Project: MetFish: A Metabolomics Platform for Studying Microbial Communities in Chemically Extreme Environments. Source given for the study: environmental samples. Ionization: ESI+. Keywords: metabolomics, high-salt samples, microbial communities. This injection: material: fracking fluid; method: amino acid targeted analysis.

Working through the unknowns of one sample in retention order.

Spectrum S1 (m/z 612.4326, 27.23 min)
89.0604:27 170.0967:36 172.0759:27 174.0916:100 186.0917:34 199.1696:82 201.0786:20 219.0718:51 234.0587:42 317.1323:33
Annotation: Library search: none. Formula: undetermined. Small ions: 89.0604 C4H9O2+. Often a marker: 89.0604 (polyethylene glycol unit); isomers are possible.

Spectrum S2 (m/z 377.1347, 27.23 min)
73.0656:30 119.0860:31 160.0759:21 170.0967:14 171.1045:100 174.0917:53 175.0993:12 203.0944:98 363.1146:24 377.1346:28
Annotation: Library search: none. Formula candidates: C18H21N2O7+ (73% of fragment height). If right, neutral C18H20N2O7, [M+H]+. If C18H21N2O7+: peaks explained: 160.0759 C10H10NO+, 119.0860 C9H11+, 73.0656 C4H9O+.

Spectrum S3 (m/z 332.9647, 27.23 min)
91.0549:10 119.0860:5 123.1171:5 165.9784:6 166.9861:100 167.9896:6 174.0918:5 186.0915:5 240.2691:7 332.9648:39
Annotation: Possibly a dimer of the ion at 166.9861. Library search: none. Formula: undetermined. Small ions: 123.1171 C9H15+, 119.0860 C9H11+, 91.0549 C7H7+.

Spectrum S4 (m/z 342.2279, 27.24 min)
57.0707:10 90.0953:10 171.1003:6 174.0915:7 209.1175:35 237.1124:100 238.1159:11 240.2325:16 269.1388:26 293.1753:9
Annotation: Ion formula probably C18H32NO5+.

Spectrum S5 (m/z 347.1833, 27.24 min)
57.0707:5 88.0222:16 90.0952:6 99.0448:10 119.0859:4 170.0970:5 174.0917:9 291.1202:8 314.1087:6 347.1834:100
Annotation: Ion formula probably C18H28NaO5+. This ion alone may not settle the call.

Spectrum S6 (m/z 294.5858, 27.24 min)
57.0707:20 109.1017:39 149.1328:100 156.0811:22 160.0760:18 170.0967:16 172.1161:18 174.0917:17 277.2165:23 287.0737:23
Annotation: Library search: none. Formula: undetermined. Small ions: 57.0707 C4H9+.

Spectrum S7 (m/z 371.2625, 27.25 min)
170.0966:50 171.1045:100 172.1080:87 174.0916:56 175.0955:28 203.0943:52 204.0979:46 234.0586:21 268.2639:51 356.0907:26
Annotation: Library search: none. Formula: undetermined.

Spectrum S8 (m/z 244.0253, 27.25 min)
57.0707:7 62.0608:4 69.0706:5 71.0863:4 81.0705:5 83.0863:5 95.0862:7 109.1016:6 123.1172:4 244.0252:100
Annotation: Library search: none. Formula: undetermined. Small ions: 62.0608 C2H8NO+.

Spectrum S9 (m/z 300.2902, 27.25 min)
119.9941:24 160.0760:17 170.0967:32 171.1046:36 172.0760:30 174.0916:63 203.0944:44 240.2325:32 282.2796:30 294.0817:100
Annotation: Ion formula C18H38NO2+; adduct and structure open. Some main peaks are unassigned, so the spectrum may be mixed.

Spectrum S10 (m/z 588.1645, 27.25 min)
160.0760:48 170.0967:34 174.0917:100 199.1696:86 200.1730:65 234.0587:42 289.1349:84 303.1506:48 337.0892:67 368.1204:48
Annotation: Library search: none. Formula: undetermined.

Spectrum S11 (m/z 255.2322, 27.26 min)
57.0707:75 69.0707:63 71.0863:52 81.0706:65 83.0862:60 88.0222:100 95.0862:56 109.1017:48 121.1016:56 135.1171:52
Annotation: Ion formula C16H31O2+; adduct and structure open.
Peak formulas, by exact mass: 135.1171: C10H15+ loss of C6H16O2; 121.1016: C9H13+ loss of C7H18O2; 109.1017: C8H13+ loss of C8H18O2; 95.0862: C7H11+ loss of C9H20O2; 83.0862: C6H11+ loss of C10H20O2; 81.0706: C6H9+ loss of C10H22O2; 71.0863: C5H11+ loss of C11H20O2; 69.0707: C5H9+ loss of C11H22O2; 57.0707: C4H9+ loss of C12H22O2

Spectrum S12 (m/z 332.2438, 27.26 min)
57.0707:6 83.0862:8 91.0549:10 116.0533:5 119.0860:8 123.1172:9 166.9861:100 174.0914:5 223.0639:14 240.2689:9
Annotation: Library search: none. Formula: undetermined. Small ions: 123.1172 C9H15+, 119.0860 C9H11+, 91.0549 C7H7+, 83.0862 C6H11+, 57.0707 C4H9+.

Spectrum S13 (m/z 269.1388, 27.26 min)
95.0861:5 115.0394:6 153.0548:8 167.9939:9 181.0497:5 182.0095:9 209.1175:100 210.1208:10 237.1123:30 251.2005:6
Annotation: Ion C14H21O5+, likely [M+H]+ of C14H20O5; structure open.
Peak formulas, by exact mass: 237.1123: C13H17O4+ loss of CH4O; 209.1175: C12H17O3+ loss of C2H4O2; 181.0497: C9H9O4+ loss of C5H12O; 153.0548: C8H9O3+ loss of C6H12O2; 115.0394: C5H7O3+ loss of C9H14O2; 95.0861: C7H11+ loss of C7H10O5

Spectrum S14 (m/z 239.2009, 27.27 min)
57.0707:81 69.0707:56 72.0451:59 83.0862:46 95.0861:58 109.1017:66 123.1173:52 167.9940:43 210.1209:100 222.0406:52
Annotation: Ion formula C15H27O2+; adduct and structure open.
Peak formulas, by exact mass: 123.1173: C9H15+ loss of C6H12O2; 109.1017: C8H13+ loss of C7H14O2; 95.0861: C7H11+ loss of C8H16O2; 83.0862: C6H11+ loss of C9H16O2; 69.0707: C5H9+ loss of C10H18O2; 57.0707: C4H9+ loss of C11H18O2

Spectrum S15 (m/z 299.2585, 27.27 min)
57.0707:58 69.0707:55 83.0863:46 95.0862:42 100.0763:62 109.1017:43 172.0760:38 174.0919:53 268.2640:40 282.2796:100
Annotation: Ion formula C18H35O3+; adduct and structure open.

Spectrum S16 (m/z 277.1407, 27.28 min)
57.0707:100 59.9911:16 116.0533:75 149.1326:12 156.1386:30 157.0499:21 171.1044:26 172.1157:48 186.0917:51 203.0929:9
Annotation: Ion C12H25N2OS2+, likely [M+H]+ of C12H24N2OS2; structure open. A better scan would help confirm this.
Peak formulas, by exact mass: 203.0929: C10H19S2+ loss of C2H6N2O; 172.1157: C9H18NS+ loss of C3H7NOS; 156.1386: C9H18NO+ loss of C3H7NS2; 149.1326: C11H17+ loss of CH8N2OS2; 116.0533: C5H10NS+ loss of C7H15NOS; 59.9911: CH2NS+; 57.0707: C4H9+

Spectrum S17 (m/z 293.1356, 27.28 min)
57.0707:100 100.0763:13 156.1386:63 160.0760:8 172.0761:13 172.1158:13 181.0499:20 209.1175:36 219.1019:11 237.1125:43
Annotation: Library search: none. Formula: undetermined. Small ions: 100.0763 C5H10NO+, 57.0707 C4H9+.

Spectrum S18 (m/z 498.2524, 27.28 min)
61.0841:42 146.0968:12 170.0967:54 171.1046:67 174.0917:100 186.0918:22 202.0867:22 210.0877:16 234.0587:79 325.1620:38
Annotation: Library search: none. Formula: undetermined. Small ions: 146.0968 C10H12N+.

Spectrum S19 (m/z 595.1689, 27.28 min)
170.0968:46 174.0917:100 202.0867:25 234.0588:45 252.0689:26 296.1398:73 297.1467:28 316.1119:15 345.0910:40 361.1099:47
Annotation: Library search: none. Formula candidates: C31H28N2NaO9+ (94% of fragment height).

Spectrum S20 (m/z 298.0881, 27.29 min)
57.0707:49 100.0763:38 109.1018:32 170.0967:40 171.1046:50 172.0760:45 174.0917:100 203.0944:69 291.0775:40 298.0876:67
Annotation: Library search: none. Formula candidates: C17H13FNO3+ (79% of fragment height). If right, neutral C17H12FNO3, [M+H]+. Small ions: 109.1018 C8H13+, 100.0763 C5H10NO+, 57.0707 C4H9+.

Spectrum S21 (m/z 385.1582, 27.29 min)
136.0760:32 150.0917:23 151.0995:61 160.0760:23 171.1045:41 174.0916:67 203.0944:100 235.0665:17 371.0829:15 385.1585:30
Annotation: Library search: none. Formula candidates: C21H25N2O3S+ (85% of fragment height). If right, neutral C21H24N2O3S, [M+H]+. If C21H25N2O3S+: fragments: 160.0760 C10H10NO+, 150.0917 C9H12NO+, 136.0760 C8H10NO+.

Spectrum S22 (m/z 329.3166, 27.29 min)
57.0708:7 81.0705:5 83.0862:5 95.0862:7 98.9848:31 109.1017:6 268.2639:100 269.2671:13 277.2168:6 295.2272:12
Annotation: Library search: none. Formula: undetermined. Small ions: 109.1017 C8H13+, 95.0862 C7H11+, 57.0708 C4H9+.

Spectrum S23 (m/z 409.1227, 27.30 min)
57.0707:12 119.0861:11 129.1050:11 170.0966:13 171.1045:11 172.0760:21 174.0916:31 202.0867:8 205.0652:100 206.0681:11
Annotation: Possibly a dimer of the ion at 205.0652. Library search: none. Formula: undetermined. Small ions: 119.0861 C9H11+, 57.0707 C4H9+.

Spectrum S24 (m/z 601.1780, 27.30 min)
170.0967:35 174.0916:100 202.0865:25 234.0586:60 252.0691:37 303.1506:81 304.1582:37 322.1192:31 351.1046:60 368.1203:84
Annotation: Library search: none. Formula: undetermined.

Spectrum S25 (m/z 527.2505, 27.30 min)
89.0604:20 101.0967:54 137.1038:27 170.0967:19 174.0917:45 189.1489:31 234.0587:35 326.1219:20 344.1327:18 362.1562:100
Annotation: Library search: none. Formula: undetermined. Small ions: 101.0967 C6H13O+, 89.0604 C4H9O2+. Often a marker: 89.0604 (polyethylene glycol unit); isomers are possible.

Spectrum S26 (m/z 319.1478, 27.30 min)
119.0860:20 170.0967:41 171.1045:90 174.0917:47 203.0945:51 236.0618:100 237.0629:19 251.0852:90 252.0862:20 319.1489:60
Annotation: Ion C17H23N2O2S+, likely [M+H]+ of C17H22N2O2S; structure open. Likely class: Naphthalenes.
Peak formulas, by exact mass: 319.1489: precursor; 251.0852: C12H15N2O2S+ loss of C5H8; 236.0618: C11H12N2O2S+•; 203.0945: C12H13NO2+•; 119.0860: C9H11+

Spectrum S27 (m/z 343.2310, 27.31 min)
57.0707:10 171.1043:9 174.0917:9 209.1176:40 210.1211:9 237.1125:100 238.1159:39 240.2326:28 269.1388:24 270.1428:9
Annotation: Ion formula probably C18H32NO5+. What was isolated is the M+1 isotope of that ion.

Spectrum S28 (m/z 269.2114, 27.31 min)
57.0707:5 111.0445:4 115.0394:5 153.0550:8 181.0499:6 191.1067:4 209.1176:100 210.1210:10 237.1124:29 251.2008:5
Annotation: Ion formula probably C16H29O3+. This spectrum alone may not be enough to confirm it. Some main peaks are unassigned, so the spectrum may be mixed.

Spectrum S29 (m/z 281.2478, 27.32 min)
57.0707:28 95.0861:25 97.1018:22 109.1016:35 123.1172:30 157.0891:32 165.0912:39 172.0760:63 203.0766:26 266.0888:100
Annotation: Ion formula C18H33O2+; adduct and structure open. This ion alone may not settle the call.

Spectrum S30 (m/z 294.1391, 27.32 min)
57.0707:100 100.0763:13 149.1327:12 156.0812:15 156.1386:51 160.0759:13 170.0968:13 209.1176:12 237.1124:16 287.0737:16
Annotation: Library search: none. Formula: undetermined. Small ions: 156.0812 C11H10N+, 100.0763 C5H10NO+, 57.0707 C4H9+.

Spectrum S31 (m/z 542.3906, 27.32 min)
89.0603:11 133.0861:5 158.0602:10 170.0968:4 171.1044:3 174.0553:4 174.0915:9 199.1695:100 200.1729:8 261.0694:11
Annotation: Tentatively CCCCCCCCCC(=O)OCCOCCOCCOCCOCCOCCOCCOCCO (C26H52O10, [M+NH4]+). Likely class: Fatty Acyls.
Candidates for C26H52O10 [M+NH4]+, with the chance of each: CCCCCCCCCC(=O)OCCOCCOCCOCCOCCOCCOCCOCCO 67%; something else 33%
Peak formulas, by exact mass: 199.1695: C12H23O2+; 174.0553: C10H8NO2+; 158.0602: C10H8NO+; 133.0861: C6H13O3+; 89.0603: C4H9O2+

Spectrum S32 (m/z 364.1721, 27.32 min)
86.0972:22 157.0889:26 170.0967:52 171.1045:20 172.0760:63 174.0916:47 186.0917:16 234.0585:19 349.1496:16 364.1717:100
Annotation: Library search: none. Formula candidates: C14H26N3O8+ (76% of fragment height). Small ions: 86.0972 C5H12N+. Often a marker: 86.0972 (leucine or isoleucine immonium); isomers are possible.

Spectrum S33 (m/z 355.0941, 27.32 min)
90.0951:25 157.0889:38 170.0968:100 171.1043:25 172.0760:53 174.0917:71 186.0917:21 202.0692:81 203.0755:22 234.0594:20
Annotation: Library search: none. Formula: undetermined.

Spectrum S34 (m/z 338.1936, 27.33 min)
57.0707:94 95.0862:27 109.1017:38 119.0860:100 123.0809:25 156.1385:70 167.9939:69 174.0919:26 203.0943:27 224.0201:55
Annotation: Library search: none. Formula: undetermined. Small ions: 123.0809 C8H11O+, 119.0860 C9H11+, 109.1017 C8H13+, 95.0862 C7H11+, 57.0707 C4H9+.
